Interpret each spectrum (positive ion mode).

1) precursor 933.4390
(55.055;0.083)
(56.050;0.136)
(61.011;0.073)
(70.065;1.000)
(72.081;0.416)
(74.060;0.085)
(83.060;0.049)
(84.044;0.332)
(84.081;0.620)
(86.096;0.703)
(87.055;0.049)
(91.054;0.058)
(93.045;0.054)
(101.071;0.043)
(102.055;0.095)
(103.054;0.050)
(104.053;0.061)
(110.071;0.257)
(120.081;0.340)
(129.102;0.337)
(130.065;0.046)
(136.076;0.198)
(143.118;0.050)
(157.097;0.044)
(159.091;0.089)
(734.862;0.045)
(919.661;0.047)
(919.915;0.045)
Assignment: Small ions: 159.091 C10H11N2+, 143.118 C7H15N2O+, 136.076 C8H10NO+, 129.102 C6H13N2O+, 120.081 C8H10N+, 110.071 C5H8N3+, 103.054 C8H7+, 102.055 C4H8NO2+, 93.045 C5H5N2+, 91.054 C7H7+, 86.096 C5H12N+, 84.081 C5H10N+, 84.044 C4H6NO+, 74.060 C3H8NO+, 72.081 C4H10N+, 70.065 C4H8N+, 56.050 C3H6N+, 55.055 C4H7+. No confident formula. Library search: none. Retention time: 5.3 min.

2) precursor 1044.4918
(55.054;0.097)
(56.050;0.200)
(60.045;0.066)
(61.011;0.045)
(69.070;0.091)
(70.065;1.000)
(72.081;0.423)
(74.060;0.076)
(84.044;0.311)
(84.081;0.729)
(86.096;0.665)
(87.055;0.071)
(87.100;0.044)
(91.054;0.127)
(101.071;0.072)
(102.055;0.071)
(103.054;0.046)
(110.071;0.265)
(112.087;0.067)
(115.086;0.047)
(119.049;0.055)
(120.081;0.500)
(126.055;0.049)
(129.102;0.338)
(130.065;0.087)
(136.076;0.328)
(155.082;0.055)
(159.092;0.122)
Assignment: Small ions: 159.092 C10H11N2+, 155.082 C7H11N2O2+, 136.076 C8H10NO+, 130.065 C9H8N+, 129.102 C6H13N2O+, 120.081 C8H10N+, 112.087 C5H10N3+, 110.071 C5H8N3+, 102.055 C4H8NO2+, 101.071 C4H9N2O+, 91.054 C7H7+, 87.055 C3H7N2O+, 86.096 C5H12N+, 84.081 C5H10N+, 84.044 C4H6NO+, 74.060 C3H8NO+, 72.081 C4H10N+, 70.065 C4H8N+, 69.070 C5H9+, 60.045 C2H6NO+, 56.050 C3H6N+, 55.054 C4H7+. No confident formula. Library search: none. Retention time: 5.3 min.

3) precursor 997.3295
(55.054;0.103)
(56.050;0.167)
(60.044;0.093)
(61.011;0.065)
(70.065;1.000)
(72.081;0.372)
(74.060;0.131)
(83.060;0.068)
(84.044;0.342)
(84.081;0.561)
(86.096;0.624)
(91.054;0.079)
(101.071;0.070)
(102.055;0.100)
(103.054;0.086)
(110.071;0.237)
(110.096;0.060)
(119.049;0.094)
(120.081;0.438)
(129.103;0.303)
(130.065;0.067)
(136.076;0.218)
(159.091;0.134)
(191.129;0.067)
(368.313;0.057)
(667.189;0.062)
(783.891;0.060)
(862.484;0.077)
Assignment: Small ions: 159.091 C10H11N2+, 136.076 C8H10NO+, 130.065 C9H8N+, 129.103 C6H13N2O+, 120.081 C8H10N+, 110.096 C7H12N+, 110.071 C5H8N3+, 103.054 C8H7+, 102.055 C4H8NO2+, 101.071 C4H9N2O+, 91.054 C7H7+, 86.096 C5H12N+, 84.081 C5H10N+, 84.044 C4H6NO+, 83.060 C4H7N2+, 74.060 C3H8NO+, 72.081 C4H10N+, 70.065 C4H8N+, 60.044 C2H6NO+, 56.050 C3H6N+, 55.054 C4H7+. No confident formula. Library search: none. Retention time: 5.3 min.

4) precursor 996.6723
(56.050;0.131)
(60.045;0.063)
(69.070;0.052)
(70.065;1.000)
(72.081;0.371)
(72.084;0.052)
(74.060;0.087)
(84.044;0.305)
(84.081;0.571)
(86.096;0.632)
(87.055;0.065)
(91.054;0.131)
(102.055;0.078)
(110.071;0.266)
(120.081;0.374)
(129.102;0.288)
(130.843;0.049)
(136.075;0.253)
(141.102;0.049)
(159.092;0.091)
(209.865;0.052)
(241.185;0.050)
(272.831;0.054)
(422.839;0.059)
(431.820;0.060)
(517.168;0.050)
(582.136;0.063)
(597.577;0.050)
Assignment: Small ions: 159.092 C10H11N2+, 120.081 C8H10N+, 110.071 C5H8N3+, 102.055 C4H8NO2+, 91.054 C7H7+, 87.055 C3H7N2O+, 86.096 C5H12N+, 84.081 C5H10N+, 84.044 C4H6NO+, 74.060 C3H8NO+, 72.081 C4H10N+, 70.065 C4H8N+, 69.070 C5H9+, 60.045 C2H6NO+, 56.050 C3H6N+. No confident formula. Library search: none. Retention time: 5.3 min.

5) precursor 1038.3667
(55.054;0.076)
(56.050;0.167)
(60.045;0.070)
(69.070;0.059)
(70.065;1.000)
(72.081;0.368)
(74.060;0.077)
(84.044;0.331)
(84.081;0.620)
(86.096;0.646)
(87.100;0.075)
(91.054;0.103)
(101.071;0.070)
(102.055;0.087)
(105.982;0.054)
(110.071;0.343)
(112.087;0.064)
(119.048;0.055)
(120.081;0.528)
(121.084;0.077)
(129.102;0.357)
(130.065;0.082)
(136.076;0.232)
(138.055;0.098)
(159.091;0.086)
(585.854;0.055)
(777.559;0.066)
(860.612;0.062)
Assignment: Small ions: 159.091 C10H11N2+, 138.055 C7H8NO2+, 136.076 C8H10NO+, 130.065 C9H8N+, 129.102 C6H13N2O+, 120.081 C8H10N+, 112.087 C5H10N3+, 110.071 C5H8N3+, 102.055 C4H8NO2+, 101.071 C4H9N2O+, 91.054 C7H7+, 86.096 C5H12N+, 84.081 C5H10N+, 84.044 C4H6NO+, 74.060 C3H8NO+, 72.081 C4H10N+, 70.065 C4H8N+, 69.070 C5H9+, 60.045 C2H6NO+, 56.050 C3H6N+, 55.054 C4H7+. No confident formula. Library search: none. Retention time: 5.3 min.

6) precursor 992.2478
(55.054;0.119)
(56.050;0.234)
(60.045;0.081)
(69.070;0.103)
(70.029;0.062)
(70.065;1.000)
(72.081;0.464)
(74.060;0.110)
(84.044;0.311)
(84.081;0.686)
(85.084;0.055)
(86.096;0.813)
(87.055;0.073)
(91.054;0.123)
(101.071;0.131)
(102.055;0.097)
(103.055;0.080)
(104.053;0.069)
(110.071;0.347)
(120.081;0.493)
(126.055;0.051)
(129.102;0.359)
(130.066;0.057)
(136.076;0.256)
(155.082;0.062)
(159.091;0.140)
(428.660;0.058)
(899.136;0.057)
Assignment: Small ions: 159.091 C10H11N2+, 155.082 C7H11N2O2+, 136.076 C8H10NO+, 130.066 C9H8N+, 129.102 C6H13N2O+, 126.055 C6H8NO2+, 120.081 C8H10N+, 110.071 C5H8N3+, 103.055 C8H7+, 102.055 C4H8NO2+, 101.071 C4H9N2O+, 91.054 C7H7+, 87.055 C3H7N2O+, 86.096 C5H12N+, 84.081 C5H10N+, 84.044 C4H6NO+, 74.060 C3H8NO+, 72.081 C4H10N+, 70.065 C4H8N+, 70.029 C3H4NO+, 69.070 C5H9+, 60.045 C2H6NO+, 56.050 C3H6N+, 55.054 C4H7+. No confident formula. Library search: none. Retention time: 5.3 min.

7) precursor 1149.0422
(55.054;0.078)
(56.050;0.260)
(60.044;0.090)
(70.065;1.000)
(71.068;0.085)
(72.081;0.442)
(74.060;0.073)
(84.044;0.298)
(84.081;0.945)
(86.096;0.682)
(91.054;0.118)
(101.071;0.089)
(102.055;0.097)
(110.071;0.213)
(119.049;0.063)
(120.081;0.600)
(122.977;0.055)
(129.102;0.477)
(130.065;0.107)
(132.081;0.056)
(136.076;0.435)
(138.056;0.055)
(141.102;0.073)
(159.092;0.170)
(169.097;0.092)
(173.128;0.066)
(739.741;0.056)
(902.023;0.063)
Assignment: Small ions: 169.097 C8H13N2O2+, 159.092 C10H11N2+, 141.102 C7H13N2O+, 136.076 C8H10NO+, 132.081 C9H10N+, 130.065 C9H8N+, 129.102 C6H13N2O+, 120.081 C8H10N+, 110.071 C5H8N3+, 102.055 C4H8NO2+, 101.071 C4H9N2O+, 91.054 C7H7+, 86.096 C5H12N+, 84.081 C5H10N+, 84.044 C4H6NO+, 74.060 C3H8NO+, 72.081 C4H10N+, 70.065 C4H8N+, 60.044 C2H6NO+, 56.050 C3H6N+, 55.054 C4H7+. No confident formula. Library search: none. Retention time: 5.5 min.

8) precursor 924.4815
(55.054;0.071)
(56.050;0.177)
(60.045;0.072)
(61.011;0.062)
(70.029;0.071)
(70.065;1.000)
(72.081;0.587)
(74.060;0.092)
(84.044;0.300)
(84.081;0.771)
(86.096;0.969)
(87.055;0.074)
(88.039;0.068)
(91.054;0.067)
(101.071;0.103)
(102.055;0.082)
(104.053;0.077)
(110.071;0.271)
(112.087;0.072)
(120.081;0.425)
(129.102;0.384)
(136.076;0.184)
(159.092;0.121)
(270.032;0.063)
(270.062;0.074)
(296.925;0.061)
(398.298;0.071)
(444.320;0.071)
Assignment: Small ions: 159.092 C10H11N2+, 136.076 C8H10NO+, 120.081 C8H10N+, 110.071 C5H8N3+, 102.055 C4H8NO2+, 101.071 C4H9N2O+, 91.054 C7H7+, 88.039 C3H6NO2+, 87.055 C3H7N2O+, 86.096 C5H12N+, 84.081 C5H10N+, 84.044 C4H6NO+, 74.060 C3H8NO+, 72.081 C4H10N+, 70.065 C4H8N+, 70.029 C3H4NO+, 60.045 C2H6NO+, 56.050 C3H6N+, 55.054 C4H7+. No confident formula. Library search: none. Retention time: 5.6 min.

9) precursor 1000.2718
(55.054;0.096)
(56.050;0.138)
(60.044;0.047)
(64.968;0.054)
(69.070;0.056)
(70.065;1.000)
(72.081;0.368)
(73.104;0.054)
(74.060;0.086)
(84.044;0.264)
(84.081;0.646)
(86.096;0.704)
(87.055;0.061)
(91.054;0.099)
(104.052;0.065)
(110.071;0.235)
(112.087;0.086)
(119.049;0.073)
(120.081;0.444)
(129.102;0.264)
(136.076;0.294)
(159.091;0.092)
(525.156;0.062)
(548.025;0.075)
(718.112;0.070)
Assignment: Small ions: 159.091 C10H11N2+, 136.076 C8H10NO+, 129.102 C6H13N2O+, 120.081 C8H10N+, 112.087 C5H10N3+, 110.071 C5H8N3+, 91.054 C7H7+, 87.055 C3H7N2O+, 86.096 C5H12N+, 84.081 C5H10N+, 84.044 C4H6NO+, 74.060 C3H8NO+, 72.081 C4H10N+, 70.065 C4H8N+, 69.070 C5H9+, 56.050 C3H6N+, 55.054 C4H7+. No confident formula. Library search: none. Retention time: 5.6 min.

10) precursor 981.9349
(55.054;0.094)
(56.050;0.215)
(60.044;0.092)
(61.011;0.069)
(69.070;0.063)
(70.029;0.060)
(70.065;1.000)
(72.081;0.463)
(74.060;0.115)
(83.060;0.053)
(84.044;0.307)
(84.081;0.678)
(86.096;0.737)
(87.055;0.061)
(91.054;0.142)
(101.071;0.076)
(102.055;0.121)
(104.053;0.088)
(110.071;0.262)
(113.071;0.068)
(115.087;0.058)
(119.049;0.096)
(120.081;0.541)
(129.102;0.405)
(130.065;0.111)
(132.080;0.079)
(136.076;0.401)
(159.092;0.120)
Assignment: Small ions: 159.092 C10H11N2+, 136.076 C8H10NO+, 132.080 C9H10N+, 130.065 C9H8N+, 120.081 C8H10N+, 115.087 C5H11N2O+, 113.071 C5H9N2O+, 110.071 C5H8N3+, 102.055 C4H8NO2+, 101.071 C4H9N2O+, 91.054 C7H7+, 87.055 C3H7N2O+, 86.096 C5H12N+, 84.081 C5H10N+, 84.044 C4H6NO+, 83.060 C4H7N2+, 74.060 C3H8NO+, 72.081 C4H10N+, 70.065 C4H8N+, 70.029 C3H4NO+, 69.070 C5H9+, 60.044 C2H6NO+, 56.050 C3H6N+, 55.054 C4H7+. No confident formula. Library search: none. Retention time: 5.6 min.

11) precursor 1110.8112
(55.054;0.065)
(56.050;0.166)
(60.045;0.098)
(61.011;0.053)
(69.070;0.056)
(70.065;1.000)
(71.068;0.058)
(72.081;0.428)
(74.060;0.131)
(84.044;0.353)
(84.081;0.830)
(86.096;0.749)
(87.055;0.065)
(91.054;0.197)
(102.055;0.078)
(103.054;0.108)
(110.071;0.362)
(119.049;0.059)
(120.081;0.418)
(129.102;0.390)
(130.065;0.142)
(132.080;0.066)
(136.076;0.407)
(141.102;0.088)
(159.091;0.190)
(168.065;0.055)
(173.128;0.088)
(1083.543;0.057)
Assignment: Small ions: 159.091 C10H11N2+, 136.076 C8H10NO+, 132.080 C9H10N+, 130.065 C9H8N+, 120.081 C8H10N+, 110.071 C5H8N3+, 103.054 C8H7+, 102.055 C4H8NO2+, 91.054 C7H7+, 87.055 C3H7N2O+, 86.096 C5H12N+, 84.081 C5H10N+, 84.044 C4H6NO+, 74.060 C3H8NO+, 72.081 C4H10N+, 70.065 C4H8N+, 69.070 C5H9+, 60.045 C2H6NO+, 56.050 C3H6N+, 55.054 C4H7+. No confident formula. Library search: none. Retention time: 5.6 min.

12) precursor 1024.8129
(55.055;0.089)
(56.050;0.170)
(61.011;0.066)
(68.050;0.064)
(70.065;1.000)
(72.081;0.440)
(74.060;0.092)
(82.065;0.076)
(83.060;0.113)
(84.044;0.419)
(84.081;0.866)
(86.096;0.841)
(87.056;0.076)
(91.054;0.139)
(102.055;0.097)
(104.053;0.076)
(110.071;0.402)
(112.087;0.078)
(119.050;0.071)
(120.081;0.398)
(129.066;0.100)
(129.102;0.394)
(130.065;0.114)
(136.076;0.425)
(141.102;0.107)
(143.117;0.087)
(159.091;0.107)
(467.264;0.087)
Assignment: Small ions: 159.091 C10H11N2+, 136.076 C8H10NO+, 130.065 C9H8N+, 129.102 C6H13N2O+, 129.066 C5H9N2O2+, 120.081 C8H10N+, 112.087 C5H10N3+, 110.071 C5H8N3+, 102.055 C4H8NO2+, 91.054 C7H7+, 87.056 C3H7N2O+, 86.096 C5H12N+, 84.081 C5H10N+, 84.044 C4H6NO+, 83.060 C4H7N2+, 82.065 C5H8N+, 74.060 C3H8NO+, 72.081 C4H10N+, 70.065 C4H8N+, 68.050 C4H6N+, 56.050 C3H6N+, 55.055 C4H7+. No confident formula. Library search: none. Retention time: 5.7 min.

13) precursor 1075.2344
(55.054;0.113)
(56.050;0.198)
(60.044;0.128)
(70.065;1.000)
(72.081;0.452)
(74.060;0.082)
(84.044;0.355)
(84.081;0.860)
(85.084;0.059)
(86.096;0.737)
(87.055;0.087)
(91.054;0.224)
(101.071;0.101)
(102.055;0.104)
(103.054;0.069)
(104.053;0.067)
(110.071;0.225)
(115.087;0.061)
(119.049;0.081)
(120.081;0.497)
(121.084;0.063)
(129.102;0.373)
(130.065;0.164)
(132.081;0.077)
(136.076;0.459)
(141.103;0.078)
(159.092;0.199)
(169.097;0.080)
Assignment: Small ions: 169.097 C8H13N2O2+, 159.092 C10H11N2+, 141.103 C7H13N2O+, 136.076 C8H10NO+, 132.081 C9H10N+, 130.065 C9H8N+, 129.102 C6H13N2O+, 120.081 C8H10N+, 115.087 C5H11N2O+, 110.071 C5H8N3+, 103.054 C8H7+, 102.055 C4H8NO2+, 101.071 C4H9N2O+, 91.054 C7H7+, 87.055 C3H7N2O+, 86.096 C5H12N+, 84.081 C5H10N+, 84.044 C4H6NO+, 74.060 C3H8NO+, 72.081 C4H10N+, 70.065 C4H8N+, 60.044 C2H6NO+, 56.050 C3H6N+, 55.054 C4H7+. No confident formula. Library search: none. Retention time: 5.7 min.

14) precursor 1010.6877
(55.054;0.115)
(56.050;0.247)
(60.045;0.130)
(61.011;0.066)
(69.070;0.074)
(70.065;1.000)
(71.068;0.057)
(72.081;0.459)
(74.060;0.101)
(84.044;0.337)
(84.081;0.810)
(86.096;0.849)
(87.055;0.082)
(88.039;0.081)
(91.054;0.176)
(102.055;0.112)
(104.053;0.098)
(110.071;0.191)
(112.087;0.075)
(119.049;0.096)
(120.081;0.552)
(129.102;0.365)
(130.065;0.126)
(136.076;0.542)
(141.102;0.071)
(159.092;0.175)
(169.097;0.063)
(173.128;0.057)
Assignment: Small ions: 169.097 C8H13N2O2+, 159.092 C10H11N2+, 141.102 C7H13N2O+, 136.076 C8H10NO+, 130.065 C9H8N+, 129.102 C6H13N2O+, 120.081 C8H10N+, 112.087 C5H10N3+, 110.071 C5H8N3+, 102.055 C4H8NO2+, 91.054 C7H7+, 88.039 C3H6NO2+, 87.055 C3H7N2O+, 86.096 C5H12N+, 84.081 C5H10N+, 84.044 C4H6NO+, 74.060 C3H8NO+, 72.081 C4H10N+, 70.065 C4H8N+, 69.070 C5H9+, 60.045 C2H6NO+, 56.050 C3H6N+, 55.054 C4H7+. No confident formula. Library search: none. Retention time: 5.8 min.

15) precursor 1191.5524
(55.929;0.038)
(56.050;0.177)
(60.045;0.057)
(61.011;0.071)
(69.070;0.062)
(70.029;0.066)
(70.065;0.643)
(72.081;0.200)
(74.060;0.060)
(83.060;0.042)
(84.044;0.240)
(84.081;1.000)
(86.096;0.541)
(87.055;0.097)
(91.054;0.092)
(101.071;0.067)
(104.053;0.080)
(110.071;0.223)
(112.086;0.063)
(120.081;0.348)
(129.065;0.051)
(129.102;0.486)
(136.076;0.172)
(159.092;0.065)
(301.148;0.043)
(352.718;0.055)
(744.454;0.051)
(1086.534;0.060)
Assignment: Small ions: 159.092 C10H11N2+, 136.076 C8H10NO+, 129.102 C6H13N2O+, 129.065 C5H9N2O2+, 120.081 C8H10N+, 112.086 C5H10N3+, 110.071 C5H8N3+, 101.071 C4H9N2O+, 91.054 C7H7+, 87.055 C3H7N2O+, 86.096 C5H12N+, 84.081 C5H10N+, 84.044 C4H6NO+, 74.060 C3H8NO+, 72.081 C4H10N+, 70.065 C4H8N+, 70.029 C3H4NO+, 69.070 C5H9+, 60.045 C2H6NO+, 56.050 C3H6N+. No confident formula. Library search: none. Retention time: 5.9 min.

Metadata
Sample origin: Mus musculus
Acquired on: Q Exactive
Sample: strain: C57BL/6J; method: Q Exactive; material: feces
Data set: Hyperglycemic Gut Antibiotic Resilience
Accession: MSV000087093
